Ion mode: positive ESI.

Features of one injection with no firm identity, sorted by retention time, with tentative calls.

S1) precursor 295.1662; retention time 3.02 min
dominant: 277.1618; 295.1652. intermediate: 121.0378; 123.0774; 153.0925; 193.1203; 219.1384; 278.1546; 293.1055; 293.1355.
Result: Ion formula probably C15H23N2O4+. A better scan would help confirm this.

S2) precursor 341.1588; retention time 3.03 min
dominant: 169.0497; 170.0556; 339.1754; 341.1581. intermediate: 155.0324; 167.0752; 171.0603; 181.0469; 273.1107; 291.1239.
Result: Ion formula probably C17H25O7+. A better scan would help confirm this. Much of the strong signal is not assigned to this ion.

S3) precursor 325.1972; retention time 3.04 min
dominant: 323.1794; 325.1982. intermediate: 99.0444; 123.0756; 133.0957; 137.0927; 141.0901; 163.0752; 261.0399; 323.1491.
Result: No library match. Formula: undetermined. By mass alone: 99.0444 C5H7O2+.

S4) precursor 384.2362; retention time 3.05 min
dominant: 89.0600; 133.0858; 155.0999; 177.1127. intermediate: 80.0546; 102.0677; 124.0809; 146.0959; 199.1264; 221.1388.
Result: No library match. Formula: undetermined. By mass alone: 133.0858 C6H13O3+, 89.0600 C4H9O2+. Possible markers: 133.0858 (polyethylene glycol unit), 89.0600 (polyethylene glycol unit).

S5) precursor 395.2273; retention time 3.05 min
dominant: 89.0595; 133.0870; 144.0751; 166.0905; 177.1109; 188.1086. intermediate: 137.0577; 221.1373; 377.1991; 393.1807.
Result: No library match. Formula: undetermined. By mass alone: 89.0595 C4H9O2+. Possible markers: 89.0595 (polyethylene glycol unit).

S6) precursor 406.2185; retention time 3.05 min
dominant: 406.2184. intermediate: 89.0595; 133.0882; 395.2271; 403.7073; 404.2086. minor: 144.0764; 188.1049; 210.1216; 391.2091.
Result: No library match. Formula: undetermined. By mass alone: 144.0764 C5H10N3O2+, 89.0595 C4H9O2+. Possible markers: 89.0595 (polyethylene glycol unit).

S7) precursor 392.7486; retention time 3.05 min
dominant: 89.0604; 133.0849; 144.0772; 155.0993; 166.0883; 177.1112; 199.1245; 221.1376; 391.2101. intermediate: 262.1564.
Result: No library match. Formula: undetermined. By mass alone: 144.0772 C5H10N3O2+.

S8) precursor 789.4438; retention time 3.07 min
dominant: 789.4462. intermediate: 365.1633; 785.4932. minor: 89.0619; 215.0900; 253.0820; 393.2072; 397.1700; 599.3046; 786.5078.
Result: Ion formula probably C34H70NaO18+. Another ion of the same compound would help confirm this.

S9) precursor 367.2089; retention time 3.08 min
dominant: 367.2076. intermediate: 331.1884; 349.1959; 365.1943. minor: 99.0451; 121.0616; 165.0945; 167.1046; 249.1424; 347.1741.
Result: Ion formula probably C18H32NaO6+. A better scan would help confirm this.

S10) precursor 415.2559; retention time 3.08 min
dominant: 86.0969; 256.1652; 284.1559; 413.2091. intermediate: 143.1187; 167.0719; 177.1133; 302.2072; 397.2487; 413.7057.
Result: Ion formula probably C19H35N4O6+. A better scan would help confirm this.

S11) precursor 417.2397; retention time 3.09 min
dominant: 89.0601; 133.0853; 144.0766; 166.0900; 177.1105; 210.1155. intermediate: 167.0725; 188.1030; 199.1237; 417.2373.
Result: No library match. Formula: undetermined. By mass alone: 144.0766 C5H10N3O2+, 89.0601 C4H9O2+. Possible markers: 89.0601 (polyethylene glycol unit).

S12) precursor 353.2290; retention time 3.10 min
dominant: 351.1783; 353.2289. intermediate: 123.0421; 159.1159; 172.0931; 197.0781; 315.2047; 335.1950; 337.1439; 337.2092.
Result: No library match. Formula: undetermined.

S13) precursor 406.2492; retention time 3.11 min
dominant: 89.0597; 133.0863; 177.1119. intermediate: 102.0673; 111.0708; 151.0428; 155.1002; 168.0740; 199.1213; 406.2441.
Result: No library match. Formula: undetermined. By mass alone: 133.0863 C6H13O3+, 89.0597 C4H9O2+. Possible markers: 133.0863 (polyethylene glycol unit), 89.0597 (polyethylene glycol unit).

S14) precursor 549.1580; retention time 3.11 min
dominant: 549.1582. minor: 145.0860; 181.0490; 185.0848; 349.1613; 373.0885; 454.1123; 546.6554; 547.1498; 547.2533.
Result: Composition C24H30NaO13+; not identified further. Another ion of the same compound would help confirm this.

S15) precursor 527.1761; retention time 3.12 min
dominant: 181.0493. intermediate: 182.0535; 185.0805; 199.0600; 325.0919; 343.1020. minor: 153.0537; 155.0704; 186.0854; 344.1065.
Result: [M+H]+ of C24H30O13; a weak lead is COc1cc(C(=O)OCC2OC(Oc3cc(OC)c(OC)c(OC)c3)C(O)C(O)C2O)cc(OC)c1O or something close to it. Confidence 0.53.
Ranked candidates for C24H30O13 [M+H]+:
COc1cc(C(=O)OCC2OC(Oc3cc(OC)c(OC)c(OC)c3)C(O)C(O)C2O)cc(OC)c1O (12%)
COc1cc(OC)c(OC2OC(COC(=O)c3cc(OC)c(O)c(OC)c3)C(O)C(O)C2O)c(OC)c1 (in silico) (4%)
not listed (84%)
Peak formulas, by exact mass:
153.0537 = C8H9O3+
181.0493 = C9H9O4+
185.0805 = C9H13O4+
199.0600 = C9H11O5+
325.0919 = C15H17O8+
343.1020 = C15H19O9+

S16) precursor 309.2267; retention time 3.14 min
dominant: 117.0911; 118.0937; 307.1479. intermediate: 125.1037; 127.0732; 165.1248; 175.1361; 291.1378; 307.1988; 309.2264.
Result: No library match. Formula: undetermined. By mass alone: 117.0911 C6H13O2+.

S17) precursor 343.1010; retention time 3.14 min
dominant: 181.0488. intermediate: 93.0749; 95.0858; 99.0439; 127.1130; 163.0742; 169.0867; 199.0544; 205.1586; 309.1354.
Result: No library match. Ranked ion formulas (unconfirmed): C9H20N4O8P+ (score 0.10, explains 46%). Neutral losses: C6H10O5 to 181.0488. By mass alone: 99.0439 C5H7O2+, 95.0858 C7H11+.

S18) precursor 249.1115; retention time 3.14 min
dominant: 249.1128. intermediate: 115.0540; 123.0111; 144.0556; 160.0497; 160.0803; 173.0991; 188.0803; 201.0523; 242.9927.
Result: Composition C14H17O4+; not identified further. A better scan would help confirm this.

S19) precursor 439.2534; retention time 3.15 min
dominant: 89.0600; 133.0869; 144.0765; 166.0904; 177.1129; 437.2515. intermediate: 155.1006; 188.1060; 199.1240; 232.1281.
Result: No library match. Formula: undetermined. By mass alone: 144.0765 C5H10N3O2+, 89.0600 C4H9O2+. Possible markers: 89.0600 (polyethylene glycol unit).

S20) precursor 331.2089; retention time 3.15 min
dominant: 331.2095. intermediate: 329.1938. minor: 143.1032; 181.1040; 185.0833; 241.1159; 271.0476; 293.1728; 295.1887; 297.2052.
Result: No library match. Formula: undetermined.

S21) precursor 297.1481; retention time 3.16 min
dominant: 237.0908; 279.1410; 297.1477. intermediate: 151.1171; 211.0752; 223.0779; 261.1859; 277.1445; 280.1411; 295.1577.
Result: Composition C19H21O3+; not identified further. A better scan would help confirm this. Much of the strong signal is not assigned to this ion.

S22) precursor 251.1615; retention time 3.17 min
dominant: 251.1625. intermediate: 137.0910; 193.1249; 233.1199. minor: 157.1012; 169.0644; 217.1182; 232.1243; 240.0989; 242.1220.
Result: Ion formula probably C13H24NaO3+. A better scan would help confirm this.

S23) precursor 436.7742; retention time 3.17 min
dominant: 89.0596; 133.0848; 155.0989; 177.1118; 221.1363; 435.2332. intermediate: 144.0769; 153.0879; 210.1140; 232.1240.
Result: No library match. Formula: undetermined. By mass alone: 144.0769 C5H10N3O2+, 89.0596 C4H9O2+. Possible markers: 89.0596 (polyethylene glycol unit).

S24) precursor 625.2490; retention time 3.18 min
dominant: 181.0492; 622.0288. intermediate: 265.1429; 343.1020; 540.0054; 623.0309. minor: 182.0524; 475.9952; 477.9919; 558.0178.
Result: Ion formula probably C30H41O14+. Much of the strong signal is not assigned to this ion.

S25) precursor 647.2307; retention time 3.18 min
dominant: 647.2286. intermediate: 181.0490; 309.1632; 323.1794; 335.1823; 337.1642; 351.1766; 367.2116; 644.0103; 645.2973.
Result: Ion formula probably C30H40NaO14+. Confidence 0.77.
Peak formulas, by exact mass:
181.0490 = C9H9O4+
309.1632 = C24H21+
323.1794 = C25H23+
335.1823 = C17H28NaO5+
337.1642 = C18H25O6+
367.2116 = C20H31O6+
647.2286 = precursor

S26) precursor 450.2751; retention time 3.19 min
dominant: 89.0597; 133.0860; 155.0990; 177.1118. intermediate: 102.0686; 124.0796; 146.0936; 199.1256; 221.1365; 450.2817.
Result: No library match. Formula: undetermined. By mass alone: 133.0860 C6H13O3+, 89.0597 C4H9O2+. Possible markers: 133.0860 (polyethylene glycol unit), 89.0597 (polyethylene glycol unit).

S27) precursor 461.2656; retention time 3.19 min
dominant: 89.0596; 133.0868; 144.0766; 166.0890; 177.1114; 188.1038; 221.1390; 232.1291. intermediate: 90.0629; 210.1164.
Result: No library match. Formula: undetermined. By mass alone: 144.0766 C5H10N3O2+, 89.0596 C4H9O2+. Possible markers: 89.0596 (polyethylene glycol unit).

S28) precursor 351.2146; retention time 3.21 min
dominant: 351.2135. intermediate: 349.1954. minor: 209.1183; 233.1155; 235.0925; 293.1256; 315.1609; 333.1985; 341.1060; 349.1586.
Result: Ion formula probably C18H32NaO5+. Another ion of the same compound would help confirm this.

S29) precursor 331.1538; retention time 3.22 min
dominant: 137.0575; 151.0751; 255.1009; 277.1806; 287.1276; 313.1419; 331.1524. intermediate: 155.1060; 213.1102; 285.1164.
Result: Composition C19H23O5+; not identified further.

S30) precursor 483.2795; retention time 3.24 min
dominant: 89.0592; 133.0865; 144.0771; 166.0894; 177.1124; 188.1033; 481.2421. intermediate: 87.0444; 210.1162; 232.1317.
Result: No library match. Formula: undetermined. By mass alone: 144.0771 C5H10N3O2+, 89.0592 C4H9O2+, 87.0444 C4H7O2+. Possible markers: 89.0592 (polyethylene glycol unit).

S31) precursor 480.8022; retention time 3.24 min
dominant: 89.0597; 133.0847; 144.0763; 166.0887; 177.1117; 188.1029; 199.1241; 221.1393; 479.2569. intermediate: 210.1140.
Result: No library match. Formula: undetermined. By mass alone: 144.0763 C5H10N3O2+, 89.0597 C4H9O2+. Possible markers: 89.0597 (polyethylene glycol unit).

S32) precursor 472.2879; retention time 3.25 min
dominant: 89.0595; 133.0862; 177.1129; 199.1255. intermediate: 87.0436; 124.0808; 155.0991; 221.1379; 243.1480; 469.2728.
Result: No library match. Formula: undetermined. By mass alone: 133.0862 C6H13O3+, 89.0595 C4H9O2+, 87.0436 C4H7O2+. Possible markers: 133.0862 (polyethylene glycol unit), 89.0595 (polyethylene glycol unit).

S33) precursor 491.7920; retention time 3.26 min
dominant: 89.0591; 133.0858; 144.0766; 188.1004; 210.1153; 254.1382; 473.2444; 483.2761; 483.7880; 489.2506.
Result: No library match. Formula: undetermined. By mass alone: 144.0766 C5H10N3O2+, 133.0858 C6H13O3+. Possible markers: 133.0858 (polyethylene glycol unit).

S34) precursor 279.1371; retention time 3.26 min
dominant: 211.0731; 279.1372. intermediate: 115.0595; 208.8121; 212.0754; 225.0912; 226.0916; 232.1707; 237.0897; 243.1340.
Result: Ion formula probably C19H19O2+. A better scan would help confirm this.
